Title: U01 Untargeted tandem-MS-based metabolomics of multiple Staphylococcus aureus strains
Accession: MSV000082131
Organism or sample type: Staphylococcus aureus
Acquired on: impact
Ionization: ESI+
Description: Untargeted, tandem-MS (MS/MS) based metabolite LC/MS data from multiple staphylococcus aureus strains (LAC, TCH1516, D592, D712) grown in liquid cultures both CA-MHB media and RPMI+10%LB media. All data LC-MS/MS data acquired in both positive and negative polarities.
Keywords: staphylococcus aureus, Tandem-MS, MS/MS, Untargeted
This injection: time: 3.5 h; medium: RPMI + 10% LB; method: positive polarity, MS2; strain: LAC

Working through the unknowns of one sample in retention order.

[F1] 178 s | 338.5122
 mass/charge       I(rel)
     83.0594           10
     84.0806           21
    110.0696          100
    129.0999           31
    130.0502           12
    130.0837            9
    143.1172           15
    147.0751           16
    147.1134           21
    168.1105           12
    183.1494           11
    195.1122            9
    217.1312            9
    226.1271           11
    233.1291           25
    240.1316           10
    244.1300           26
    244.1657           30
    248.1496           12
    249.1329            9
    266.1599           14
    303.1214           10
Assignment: Fragments with one fitting formula: 84.0806 C5H10N+. Often a marker: 84.0806 (lysine or pipecolate immonium); isomers are possible.

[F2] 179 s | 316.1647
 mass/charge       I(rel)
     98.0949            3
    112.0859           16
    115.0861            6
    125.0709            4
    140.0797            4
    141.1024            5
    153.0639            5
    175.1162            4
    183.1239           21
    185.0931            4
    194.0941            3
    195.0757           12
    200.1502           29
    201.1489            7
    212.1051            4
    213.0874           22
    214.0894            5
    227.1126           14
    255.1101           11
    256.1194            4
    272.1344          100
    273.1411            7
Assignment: Fragments with one fitting formula: 141.1024 C7H13N2O+, 115.0861 C5H11N2O+.

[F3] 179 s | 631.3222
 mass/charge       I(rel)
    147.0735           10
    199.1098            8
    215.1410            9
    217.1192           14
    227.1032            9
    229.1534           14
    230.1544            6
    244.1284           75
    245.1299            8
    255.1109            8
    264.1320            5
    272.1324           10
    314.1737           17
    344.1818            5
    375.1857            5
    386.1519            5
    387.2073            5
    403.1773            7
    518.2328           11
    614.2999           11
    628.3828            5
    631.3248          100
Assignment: Likely formula C26H46N8O8S ([M+H]+, ion C26H47N8O8S+). A better scan would help confirm this.
Peak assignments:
631.3248 precursor
518.2328 C20H36N7O7S+
386.1519 C16H24N3O8+
264.1320 C13H18N3O3+
229.1534 C11H21N2O3+
217.1192 C10H13N6+
215.1410 C15H19O+
199.1098 C14H15O+

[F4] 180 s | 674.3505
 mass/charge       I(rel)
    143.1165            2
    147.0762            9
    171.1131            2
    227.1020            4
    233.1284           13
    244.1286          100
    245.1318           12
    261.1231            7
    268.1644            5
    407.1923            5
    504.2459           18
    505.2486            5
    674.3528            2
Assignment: [M+H]+ of C32H47N7O9; a weak lead is CC(N)C(=O)NC(C(=O)N1CCCC1C(=O)NC(Cc1ccc(O)cc1)C(=O)N1CCCC1C(=O)NC(CCC(N)=O)C(=O)O)C(C)C or something close to it.
Possible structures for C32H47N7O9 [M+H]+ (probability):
CC(N)C(=O)NC(C(=O)N1CCCC1C(=O)NC(Cc1ccc(O)cc1)C(=O)N1CCCC1C(=O)NC(CCC(N)=O)C(=O)O)C(C)C (0.51)
none of these (0.49)
Peak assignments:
674.3528 precursor
268.1644 C13H22N3O3+
261.1231 C14H17N2O3+
233.1284 C13H17N2O2+
147.0762 C5H11N2O3+

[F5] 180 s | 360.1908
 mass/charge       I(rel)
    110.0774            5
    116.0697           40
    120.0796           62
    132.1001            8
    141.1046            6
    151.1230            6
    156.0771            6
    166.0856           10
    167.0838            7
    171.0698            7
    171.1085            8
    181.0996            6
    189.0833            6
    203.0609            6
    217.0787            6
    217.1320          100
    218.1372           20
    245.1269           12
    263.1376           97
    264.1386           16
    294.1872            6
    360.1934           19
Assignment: [M+H]+ of C19H25N3O4; a weak lead is Pro-Phe-Pro, O=C(NC(Cc1ccccc1)C(=O)N1CCCC1C(=O)O)C1CCCN1 or something close to it. Likely class: Polypeptides.
Possible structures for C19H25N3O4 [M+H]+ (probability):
Pro-Phe-Pro, O=C(NC(Cc1ccccc1)C(=O)N1CCCC1C(=O)O)C1CCCN1 (0.53)
Phe-Pro-Pro, NC(Cc1ccccc1)C(=O)N1CCCC1C(=O)N1CCCC1C(=O)O (0.08)
none of these (0.39)
Peak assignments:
360.1934 precursor
263.1376 C14H19N2O3+ (loss of C5H7NO)
245.1269 C14H17N2O2+
217.1320 C13H17N2O+
181.0996 C14H13+
167.0838 C13H11+
166.0856 C9H12NO2+
151.1230 C9H15N2+
132.1001 C6H14NO2+
120.0796 C8H10N+
116.0697 C5H10NO2+

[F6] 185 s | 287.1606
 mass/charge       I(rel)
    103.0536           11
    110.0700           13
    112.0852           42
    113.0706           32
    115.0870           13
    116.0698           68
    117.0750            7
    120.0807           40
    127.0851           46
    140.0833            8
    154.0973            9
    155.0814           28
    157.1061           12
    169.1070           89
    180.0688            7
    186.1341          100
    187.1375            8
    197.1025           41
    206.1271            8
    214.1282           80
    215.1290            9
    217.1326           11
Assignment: Fragments with one fitting formula: 120.0807 C8H10N+, 116.0698 C5H10NO2+, 115.0870 C5H11N2O+, 113.0706 C5H9N2O+, 103.0536 C8H7+. Often a marker: 120.0807 (phenylalanine immonium); isomers are possible.

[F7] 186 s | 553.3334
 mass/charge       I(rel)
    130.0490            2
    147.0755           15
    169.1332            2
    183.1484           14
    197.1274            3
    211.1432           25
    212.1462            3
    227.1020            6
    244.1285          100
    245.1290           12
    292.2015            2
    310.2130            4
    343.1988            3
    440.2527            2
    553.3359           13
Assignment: [M+H]+ of C26H44N6O7; a weak lead is CC(C)CC(N)C(=O)N1CCCC1C(=O)NC(C(=O)N1CCCC1C(=O)NC(CCC(N)=O)C(=O)O)C(C)C or something close to it.
Possible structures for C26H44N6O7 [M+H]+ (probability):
CC(C)CC(N)C(=O)N1CCCC1C(=O)NC(C(=O)N1CCCC1C(=O)NC(CCC(N)=O)C(=O)O)C(C)C (0.54)
CCC(C)C(N)C(=O)N1CCCC1C(=O)NC(C(=O)N1CCCC1C(=O)NC(CCC(N)=O)C(=O)O)C(C)C (in silico) (0.07)
none of these (0.39)
Peak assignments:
553.3359 precursor
244.1285 C10H18N3O4+
211.1432 C11H19N2O2+
183.1484 C10H19N2O+
147.0755 C5H11N2O3+

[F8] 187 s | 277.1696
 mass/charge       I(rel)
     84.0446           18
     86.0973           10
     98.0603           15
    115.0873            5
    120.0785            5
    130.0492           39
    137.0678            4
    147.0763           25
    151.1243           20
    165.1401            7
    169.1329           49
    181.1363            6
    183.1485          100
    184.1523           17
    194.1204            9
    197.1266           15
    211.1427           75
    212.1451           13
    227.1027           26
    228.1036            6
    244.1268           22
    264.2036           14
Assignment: Fragments with one fitting formula: 115.0873 C5H11N2O+, 86.0973 C5H12N+, 84.0446 C4H6NO+. Often a marker: 84.0446 (glutamate or glutamine fragment); isomers are possible.

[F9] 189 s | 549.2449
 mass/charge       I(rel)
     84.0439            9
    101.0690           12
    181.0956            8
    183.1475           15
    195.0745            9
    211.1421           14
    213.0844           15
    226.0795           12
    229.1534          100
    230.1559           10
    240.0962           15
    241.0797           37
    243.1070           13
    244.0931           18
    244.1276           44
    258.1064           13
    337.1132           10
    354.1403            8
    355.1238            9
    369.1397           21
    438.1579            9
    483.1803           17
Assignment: Fragments with one fitting formula: 101.0690 C4H9N2O+, 84.0439 C4H6NO+.

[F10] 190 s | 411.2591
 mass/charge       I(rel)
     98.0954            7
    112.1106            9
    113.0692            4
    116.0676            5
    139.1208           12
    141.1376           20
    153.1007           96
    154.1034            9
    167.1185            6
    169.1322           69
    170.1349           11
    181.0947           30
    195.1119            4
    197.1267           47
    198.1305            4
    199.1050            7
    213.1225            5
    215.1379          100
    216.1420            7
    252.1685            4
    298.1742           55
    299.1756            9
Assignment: Likely formula C20H34N4O5 ([M+H]+, ion C20H35N4O5+).
Peak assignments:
298.1742 C14H24N3O4+
215.1379 C10H19N2O3+
213.1225 C10H17N2O3+
199.1050 C9H15N2O3+
197.1267 C10H17N2O2+
195.1119 C10H15N2O2+
181.0947 C9H13N2O2+
169.1322 C9H17N2O+
153.1007 C8H13N2O+
141.1376 C8H17N2+
113.0692 C5H9N2O+
112.1106 C7H14N+
98.0954 C6H12N+

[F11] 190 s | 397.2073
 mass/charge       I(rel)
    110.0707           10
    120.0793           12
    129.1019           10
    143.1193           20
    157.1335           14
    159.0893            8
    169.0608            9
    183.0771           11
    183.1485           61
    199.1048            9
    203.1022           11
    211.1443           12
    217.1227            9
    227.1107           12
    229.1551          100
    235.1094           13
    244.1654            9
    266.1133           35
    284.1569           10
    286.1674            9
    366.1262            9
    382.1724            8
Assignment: Tentative composition C18H29N4O6+. A better scan would help confirm this.
Peak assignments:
284.1569 C13H22N3O4+
266.1133 C12H16N3O4+
244.1654 C11H22N3O3+
229.1551 C11H21N2O3+
217.1227 C14H17O2+
211.1443 C11H19N2O2+
203.1022 C8H15N2O4+
183.1485 C10H19N2O+
183.0771 C8H11N2O3+
169.0608 C7H9N2O3+
157.1335 C8H17N2O+
129.1019 C6H13N2O+
120.0793 C8H10N+
110.0707 C5H8N3+

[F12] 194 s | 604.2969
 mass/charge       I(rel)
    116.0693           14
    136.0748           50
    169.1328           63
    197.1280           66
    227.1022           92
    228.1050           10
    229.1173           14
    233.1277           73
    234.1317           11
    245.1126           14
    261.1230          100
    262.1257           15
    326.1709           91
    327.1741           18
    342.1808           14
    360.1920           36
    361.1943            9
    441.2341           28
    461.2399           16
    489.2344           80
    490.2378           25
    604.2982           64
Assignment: Likely beta-casochemotide-1, CC(C)C(NC(=O)C1CCCN1C(=O)C(N)Cc1ccc(O)cc1)C(=O)NC(CCC(=O)O)C(=O)N1CCCC1C(=O)O or a close isomer (C29H41N5O9, [M+H]+). Likely class: Polypeptides.
Possible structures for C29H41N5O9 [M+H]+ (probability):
beta-casochemotide-1, CC(C)C(NC(=O)C1CCCN1C(=O)C(N)Cc1ccc(O)cc1)C(=O)NC(CCC(=O)O)C(=O)N1CCCC1C(=O)O (0.74)
none of these (0.26)
Peak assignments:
604.2982 precursor
342.1808 C19H24N3O3+
261.1230 C14H17N2O3+
245.1126 C10H17N2O5+
233.1277 C13H17N2O2+
229.1173 C10H17N2O4+
227.1022 C10H15N2O4+
197.1280 C10H17N2O2+
169.1328 C9H17N2O+
136.0748 C8H10NO+
116.0693 C5H10NO2+

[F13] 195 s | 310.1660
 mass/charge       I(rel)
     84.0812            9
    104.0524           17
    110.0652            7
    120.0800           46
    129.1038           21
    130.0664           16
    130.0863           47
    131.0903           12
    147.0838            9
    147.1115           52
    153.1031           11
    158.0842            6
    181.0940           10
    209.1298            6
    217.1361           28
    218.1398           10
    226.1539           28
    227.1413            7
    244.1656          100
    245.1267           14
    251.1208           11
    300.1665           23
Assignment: Fragments with one fitting formula: 120.0800 C8H10N+, 84.0812 C5H10N+. Often a marker: 120.0800 (phenylalanine immonium); isomers are possible.

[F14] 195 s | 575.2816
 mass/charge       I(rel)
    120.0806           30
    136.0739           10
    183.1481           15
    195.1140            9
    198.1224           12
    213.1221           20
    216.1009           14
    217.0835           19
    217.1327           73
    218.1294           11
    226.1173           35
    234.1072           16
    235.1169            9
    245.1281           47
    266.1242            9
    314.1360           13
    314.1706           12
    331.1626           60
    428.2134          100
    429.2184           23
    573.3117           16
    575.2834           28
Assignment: [M+H]+ of C27H38N6O8; a weak lead is NC(=O)CCC(NC(=O)C1CCCN1C(=O)C1CCCN1C(=O)C(N)Cc1ccccc1)C(=O)NC(CO)C(=O)O or something close to it. Likely class: Polypeptides.
Possible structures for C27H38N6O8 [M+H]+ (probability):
NC(=O)CCC(NC(=O)C1CCCN1C(=O)C1CCCN1C(=O)C(N)Cc1ccccc1)C(=O)NC(CO)C(=O)O (0.43)
none of these (0.57)
Peak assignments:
575.2834 precursor
331.1626 C18H23N2O4+
314.1706 C14H24N3O5+
245.1281 C14H17N2O2+
234.1072 C8H16N3O5+
226.1173 C10H16N3O3+
217.1327 C13H17N2O+
216.1009 C13H14NO2+
213.1221 C10H17N2O3+
198.1224 C9H16N3O2+
183.1481 C10H19N2O+
120.0806 C8H10N+

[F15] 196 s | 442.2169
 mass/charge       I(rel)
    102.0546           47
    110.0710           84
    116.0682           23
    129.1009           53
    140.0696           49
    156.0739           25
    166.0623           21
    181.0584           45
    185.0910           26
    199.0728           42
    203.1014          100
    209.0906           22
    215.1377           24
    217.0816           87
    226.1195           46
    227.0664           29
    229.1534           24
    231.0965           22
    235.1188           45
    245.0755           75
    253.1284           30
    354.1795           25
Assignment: Fragments with one fitting formula: 102.0546 C4H8NO2+. Ranked ion formulas (unconfirmed): C20H32N3O8+, score 0.12.
